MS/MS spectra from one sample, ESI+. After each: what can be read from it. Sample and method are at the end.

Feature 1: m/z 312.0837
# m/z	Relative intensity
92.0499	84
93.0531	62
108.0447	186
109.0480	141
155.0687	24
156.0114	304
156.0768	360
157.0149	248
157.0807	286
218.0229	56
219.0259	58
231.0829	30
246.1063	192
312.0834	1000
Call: [M+H]+ of C12H14N4O4S; a weak lead is Sulfadimethoxine, COc1cc(NS(=O)(=O)c2ccc(N)cc2)nc(OC)n1 or something close to it. What was isolated is the M+1 isotope of that ion. Estimated probability 0.61. Retention 6.2 min.

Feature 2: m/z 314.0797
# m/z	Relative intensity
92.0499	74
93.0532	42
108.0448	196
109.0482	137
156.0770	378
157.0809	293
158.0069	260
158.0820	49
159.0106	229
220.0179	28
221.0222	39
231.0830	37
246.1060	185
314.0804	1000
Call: By mass alone: 156.0770 C6H10N3O2+, 108.0448 C6H6NO+, 92.0499 C6H6N+. Formula: undetermined. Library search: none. Retention 6.2 min.

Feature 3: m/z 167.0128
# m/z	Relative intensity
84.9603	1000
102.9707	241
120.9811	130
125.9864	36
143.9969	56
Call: Likely inorganic or metal-containing ion. Estimated probability 0.80. Retention 6.2 min.

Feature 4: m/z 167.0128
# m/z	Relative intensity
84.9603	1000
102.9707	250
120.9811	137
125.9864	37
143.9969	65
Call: Likely inorganic or metal-containing ion. Estimated probability 0.80. Retention 6.9 min.

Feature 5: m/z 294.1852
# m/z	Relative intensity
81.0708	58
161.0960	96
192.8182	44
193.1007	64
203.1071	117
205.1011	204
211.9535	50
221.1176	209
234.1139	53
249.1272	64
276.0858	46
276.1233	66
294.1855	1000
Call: Best ion formula, uncertain: C20H24NO+. This ion alone may not settle the call. Retention 7.1 min.

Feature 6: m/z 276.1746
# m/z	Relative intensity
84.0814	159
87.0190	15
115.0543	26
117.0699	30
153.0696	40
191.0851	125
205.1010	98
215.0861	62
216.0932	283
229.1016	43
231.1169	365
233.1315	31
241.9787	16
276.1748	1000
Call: Likely cyclobenzaprine, CN(C)CCC=C1c2ccccc2C=Cc2ccccc21 (C20H21N, [M+H]+). Likely class: Dibenzocycloheptenes. Estimated probability 0.75. Retention 7.3 min.
Peaks:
276.1748 = precursor
231.1169 = C18H15+ loss of C2H7N
216.0932 = C17H12+•
205.1010 = C16H13+ loss of C4H9N
153.0696 = C12H9+
117.0699 = C9H9+
115.0543 = C9H7+
84.0814 = C5H10N+
Structure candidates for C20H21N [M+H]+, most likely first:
cyclobenzaprine, CN(C)CCC=C1c2ccccc2C=Cc2ccccc21, p=75%
something else, p=25%

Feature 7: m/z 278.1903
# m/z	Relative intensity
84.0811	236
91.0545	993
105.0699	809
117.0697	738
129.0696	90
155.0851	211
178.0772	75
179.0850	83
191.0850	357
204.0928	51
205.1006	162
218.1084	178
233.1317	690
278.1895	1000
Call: Best ion formula, uncertain: C20H24N+. This scan alone may not settle the call. Estimated probability 0.78. Retention 7.4 min.
Peaks:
278.1895 = precursor
155.0851 = C12H11+
129.0696 = C10H9+
117.0697 = C9H9+
105.0699 = C8H9+
91.0545 = C7H7+
84.0811 = C5H10N+

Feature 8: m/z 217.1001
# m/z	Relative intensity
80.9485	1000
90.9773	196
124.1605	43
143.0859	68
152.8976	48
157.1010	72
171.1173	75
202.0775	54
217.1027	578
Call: By mass alone: 143.0859 C11H11+. Formula: undetermined. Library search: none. Retention 7.4 min.

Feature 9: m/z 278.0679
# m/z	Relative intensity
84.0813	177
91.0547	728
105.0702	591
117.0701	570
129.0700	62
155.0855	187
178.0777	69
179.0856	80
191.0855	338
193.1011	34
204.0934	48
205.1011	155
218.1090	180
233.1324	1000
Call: By mass alone: 129.0700 C10H9+, 117.0701 C9H9+, 105.0702 C8H9+, 91.0547 C7H7+, 84.0813 C5H10N+. Formula: undetermined. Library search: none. Retention 7.4 min.

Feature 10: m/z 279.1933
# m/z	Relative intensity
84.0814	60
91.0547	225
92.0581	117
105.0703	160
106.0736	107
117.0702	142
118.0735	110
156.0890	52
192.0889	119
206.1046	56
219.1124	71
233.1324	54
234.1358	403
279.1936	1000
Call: Best ion formula, uncertain: C20H24N+. What was isolated is the M+1 isotope of that ion. Retention 7.5 min.

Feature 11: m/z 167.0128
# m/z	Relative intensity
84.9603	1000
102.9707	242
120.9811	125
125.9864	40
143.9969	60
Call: Likely inorganic or metal-containing ion. Estimated probability 0.80. Retention 7.6 min.

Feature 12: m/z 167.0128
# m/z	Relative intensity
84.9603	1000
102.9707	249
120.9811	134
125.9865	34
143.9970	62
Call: Likely inorganic or metal-containing ion. Estimated probability 0.80. Retention 8.4 min.

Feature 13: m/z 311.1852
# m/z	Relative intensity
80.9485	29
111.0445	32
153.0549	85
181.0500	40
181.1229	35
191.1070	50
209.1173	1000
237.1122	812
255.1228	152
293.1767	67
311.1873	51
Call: Likely formula C17H26O5 ([M+H]+, ion C17H27O5+). Estimated probability 0.83. Retention 9.2 min.
Peaks:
311.1873 = precursor
293.1767 = C17H25O4+ loss of H2O
255.1228 = C13H19O5+ loss of C4H8
237.1122 = C13H17O4+ loss of C4H10O
209.1173 = C12H17O3+
191.1070 = C12H15O2+
153.0549 = C8H9O3+

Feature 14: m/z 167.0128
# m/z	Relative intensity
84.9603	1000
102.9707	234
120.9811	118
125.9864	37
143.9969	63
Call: Likely inorganic or metal-containing ion. Estimated probability 0.80. Retention 9.4 min.

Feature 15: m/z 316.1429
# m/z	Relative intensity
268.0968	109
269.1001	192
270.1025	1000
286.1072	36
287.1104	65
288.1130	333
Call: Neutral losses: C2H4 to 288.1130, C2H6O to 270.1025. Formula: undetermined. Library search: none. Retention 9.5 min.

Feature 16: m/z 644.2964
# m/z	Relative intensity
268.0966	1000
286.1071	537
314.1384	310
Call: Best ion formula, uncertain: C36H42N3O8+. This ion alone may not settle the call. Estimated probability 0.86. Retention 9.5 min.
Peaks:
314.1384 = C18H20NO4+
286.1071 = C16H16NO4+
268.0966 = C16H14NO3+

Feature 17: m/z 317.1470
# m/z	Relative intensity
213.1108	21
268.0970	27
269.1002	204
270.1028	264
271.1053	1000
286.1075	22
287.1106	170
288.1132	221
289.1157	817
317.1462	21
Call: Neutral losses: C2H4 to 289.1157, C2H6O to 271.1053. Formula: undetermined. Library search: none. Retention 9.5 min.

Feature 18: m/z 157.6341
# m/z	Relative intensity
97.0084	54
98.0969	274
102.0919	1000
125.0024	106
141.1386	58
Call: Formula: undetermined. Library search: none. Retention 9.6 min.

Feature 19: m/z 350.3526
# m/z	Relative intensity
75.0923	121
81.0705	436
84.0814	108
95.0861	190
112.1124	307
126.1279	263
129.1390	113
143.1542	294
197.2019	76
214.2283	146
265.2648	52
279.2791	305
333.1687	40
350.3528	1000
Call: [M+H]+ of C22H43N3; a weak lead is CC(C)=CCCC(C)=CCCC(C)=CCNCCCNCCCCN or something close to it. Likely class: Organonitrogen compounds. Estimated probability 0.52. Retention 9.6 min.
Peaks:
350.3528 = precursor
279.2791 = C18H35N2+ loss of C4H9N
265.2648 = C17H33N2+ loss of C5H11N
214.2283 = C12H28N3+
197.2019 = C12H25N2+
143.1542 = C8H19N2+
129.1390 = C7H17N2+
126.1279 = C8H16N+
112.1124 = C7H14N+
95.0861 = C7H11+
84.0814 = C5H10N+
81.0705 = C6H9+
75.0923 = C3H11N2+

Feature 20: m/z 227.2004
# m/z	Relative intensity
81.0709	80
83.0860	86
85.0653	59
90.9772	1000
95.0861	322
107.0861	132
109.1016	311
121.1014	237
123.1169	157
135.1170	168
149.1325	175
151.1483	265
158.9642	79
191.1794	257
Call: Likely formula C14H26O2 ([M+H]+, ion C14H27O2+). Estimated probability 0.94. Retention 9.7 min.
Peaks:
191.1794 = C14H23+ loss of 2 H2O
151.1483 = C11H19+ loss of C3H8O2
149.1325 = C11H17+ loss of C3H10O2
123.1169 = C9H15+
121.1014 = C9H13+
109.1016 = C8H13+
107.0861 = C8H11+
95.0861 = C7H11+
85.0653 = C5H9O+
83.0860 = C6H11+
81.0709 = C6H9+

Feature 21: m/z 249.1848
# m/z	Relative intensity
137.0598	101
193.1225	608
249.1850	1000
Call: Likely 3',5'-Bis(tert-butyl)-4'-hydroxyacetophenone, CC(=O)c1cc(C(C)(C)C)c(O)c(C(C)(C)C)c1 (C16H24O2, [M+H]+). Estimated probability 0.86. Retention 10.3 min.
Peaks:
249.1850 = precursor
193.1225 = C12H17O2+ loss of C4H8
137.0598 = C8H9O2+
Structure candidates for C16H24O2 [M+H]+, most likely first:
3',5'-Bis(tert-butyl)-4'-hydroxyacetophenone, CC(=O)c1cc(C(C)(C)C)c(O)c(C(C)(C)C)c1, p=86%
1-(3,5-dibutyl-4-hydroxyphenyl)ethanone, CCCCc1cc(C(C)=O)cc(CCCC)c1O, p=4%
something else, p=10%

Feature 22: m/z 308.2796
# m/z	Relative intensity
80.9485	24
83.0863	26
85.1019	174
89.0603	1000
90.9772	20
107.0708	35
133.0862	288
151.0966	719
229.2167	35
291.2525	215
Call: [M+NH4]+ of C16H34O4; a weak lead is 2-[2-(2-decoxyethoxy)ethoxy]ethanol, CCCCCCCCCCOCCOCCOCCO or something close to it. Estimated probability 0.56. Retention 10.4 min.
Peaks:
291.2525 = C16H35O4+ loss of NH3
151.0966 = C6H15O4+
85.1019 = C6H13+
Structure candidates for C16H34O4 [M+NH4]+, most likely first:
2-[2-(2-decoxyethoxy)ethoxy]ethanol, CCCCCCCCCCOCCOCCOCCO, p=56%
2-[2-[2-(8-methylnonoxy)ethoxy]ethoxy]ethanol, CC(C)CCCCCCCOCCOCCOCCO, p=11%
something else, p=33%

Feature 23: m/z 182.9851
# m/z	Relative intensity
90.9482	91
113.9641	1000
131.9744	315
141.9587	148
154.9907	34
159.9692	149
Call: Likely inorganic or metal-containing ion. Estimated probability 0.80. Retention 10.4 min.

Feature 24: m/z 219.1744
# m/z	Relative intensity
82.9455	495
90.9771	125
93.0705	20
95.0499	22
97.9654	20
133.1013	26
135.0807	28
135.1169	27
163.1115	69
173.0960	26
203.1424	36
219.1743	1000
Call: Ion formula C15H23O+; adduct and structure open. Retention 10.5 min.

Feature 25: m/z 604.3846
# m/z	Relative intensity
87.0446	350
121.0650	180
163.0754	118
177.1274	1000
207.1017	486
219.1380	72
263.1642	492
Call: Likely Cc1cc(CCC(=O)OCCOCCOCCOC(=O)CCc2cc(C)c(O)c(C(C)(C)C)c2)cc(C(C)(C)C)c1O (C34H50O8, [M+NH4]+). Likely class: Benzene and substituted derivatives. Estimated probability 0.85. Retention 10.6 min.
Peaks:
263.1642 = C16H23O3+
219.1380 = C14H19O2+
207.1017 = C12H15O3+
177.1274 = C12H17O+
163.0754 = C10H11O2+
121.0650 = C8H9O+
87.0446 = C4H7O2+
Structure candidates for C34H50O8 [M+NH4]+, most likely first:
Cc1cc(CCC(=O)OCCOCCOCCOC(=O)CCc2cc(C)c(O)c(C(C)(C)C)c2)cc(C(C)(C)C)c1O, p=85%
something else, p=15%

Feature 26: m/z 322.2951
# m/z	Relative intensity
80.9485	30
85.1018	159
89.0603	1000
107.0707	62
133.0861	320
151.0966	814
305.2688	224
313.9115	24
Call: [M+NH4]+ of C17H36O4; a weak lead is 2-[2-(2-undecoxyethoxy)ethoxy]ethanol, CCCCCCCCCCCOCCOCCOCCO or something close to it. Likely class: Organooxygen compounds. Estimated probability 0.69. Retention 10.6 min.
Peaks:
305.2688 = C17H37O4+ loss of NH3
151.0966 = C6H15O4+
107.0707 = C4H11O3+
85.1018 = C6H13+
Structure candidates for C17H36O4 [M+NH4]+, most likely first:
2-[2-(2-undecoxyethoxy)ethoxy]ethanol, CCCCCCCCCCCOCCOCCOCCO, p=69%
2-[2-[2-(9-methyldecoxy)ethoxy]ethoxy]ethanol, CC(C)CCCCCCCCOCCOCCOCCO, p=7%
something else, p=24%

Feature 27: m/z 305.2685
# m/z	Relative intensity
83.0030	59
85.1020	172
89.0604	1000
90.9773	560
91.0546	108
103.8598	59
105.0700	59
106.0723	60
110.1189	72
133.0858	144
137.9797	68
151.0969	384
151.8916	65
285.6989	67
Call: [M+H]+ of C17H36O4; a weak lead is 2-[2-(2-undecoxyethoxy)ethoxy]ethanol, CCCCCCCCCCCOCCOCCOCCO or something close to it. Likely class: Organooxygen compounds. Estimated probability 0.52. Retention 10.7 min.
Peaks:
151.0969 = C6H15O4+
105.0700 = C8H9+
91.0546 = C7H7+
85.1020 = C6H13+
Structure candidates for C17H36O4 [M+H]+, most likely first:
2-[2-(2-undecoxyethoxy)ethoxy]ethanol, CCCCCCCCCCCOCCOCCOCCO, p=36%
2-[2-[2-(8-methyldecoxy)ethoxy]ethoxy]ethanol, CCC(C)CCCCCCCOCCOCCOCCO, p=4%
2-[2-[2-(2-methyldecoxy)ethoxy]ethoxy]ethanol, CCCCCCCCC(C)COCCOCCOCCO, p=3%
something else, p=57%

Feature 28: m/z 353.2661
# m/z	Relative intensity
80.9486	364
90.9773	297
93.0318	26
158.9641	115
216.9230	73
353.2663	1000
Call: Ion formula C19H38NaO4+; adduct and structure open. This ion alone may not settle the call. Retention 10.7 min.

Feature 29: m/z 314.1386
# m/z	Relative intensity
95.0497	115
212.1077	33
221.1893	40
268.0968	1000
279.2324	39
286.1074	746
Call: Likely Coumarin 314, CCOC(=O)c1cc2cc3c4c(c2oc1=O)CCCN4CCC3 (C18H19NO4, [M+H]+). Likely class: Coumarins and derivatives. Estimated probability 0.88. Retention 10.7 min.
Peaks:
286.1074 = C16H16NO4+ loss of C2H4
268.0968 = C16H14NO3+ loss of C2H6O
95.0497 = C6H7O+
Structure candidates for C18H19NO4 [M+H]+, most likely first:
Coumarin 314, CCOC(=O)c1cc2cc3c4c(c2oc1=O)CCCN4CCC3, p=88%
something else, p=12%

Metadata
Mass spectrometer: Q Exactive
Preparation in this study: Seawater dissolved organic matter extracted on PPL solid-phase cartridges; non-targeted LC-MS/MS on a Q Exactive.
Run type: pooled QC
Dataset: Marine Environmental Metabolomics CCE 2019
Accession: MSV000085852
